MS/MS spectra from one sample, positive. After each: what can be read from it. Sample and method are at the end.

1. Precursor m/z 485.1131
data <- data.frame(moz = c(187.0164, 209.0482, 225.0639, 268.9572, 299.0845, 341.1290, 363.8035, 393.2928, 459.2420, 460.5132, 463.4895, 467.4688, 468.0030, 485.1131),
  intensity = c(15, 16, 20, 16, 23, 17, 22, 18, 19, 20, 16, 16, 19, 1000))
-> Tentative composition C23H21F3N2NaO3S+. This ion alone may not settle the call. It comes off at 6.6 min.

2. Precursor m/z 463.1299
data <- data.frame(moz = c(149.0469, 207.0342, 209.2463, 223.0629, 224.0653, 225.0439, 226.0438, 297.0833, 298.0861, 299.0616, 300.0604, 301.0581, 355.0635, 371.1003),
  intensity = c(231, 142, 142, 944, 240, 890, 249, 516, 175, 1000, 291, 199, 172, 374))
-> Tentative composition C23H22F3N2O3S+. It comes off at 6.5 min.

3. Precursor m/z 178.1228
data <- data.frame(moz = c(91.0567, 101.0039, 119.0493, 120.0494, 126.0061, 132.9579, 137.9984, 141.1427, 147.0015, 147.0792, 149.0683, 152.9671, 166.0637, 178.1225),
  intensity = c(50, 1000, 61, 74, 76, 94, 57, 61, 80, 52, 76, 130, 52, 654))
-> Tentative composition C11H16NO+. A better scan would help confirm this. Much of the strong signal is not assigned to this ion. It comes off at 6.5 min.

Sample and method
MS platform: maXis
Sample: run type: blank
Dataset: CalTech murine model autism study 1st set
Repository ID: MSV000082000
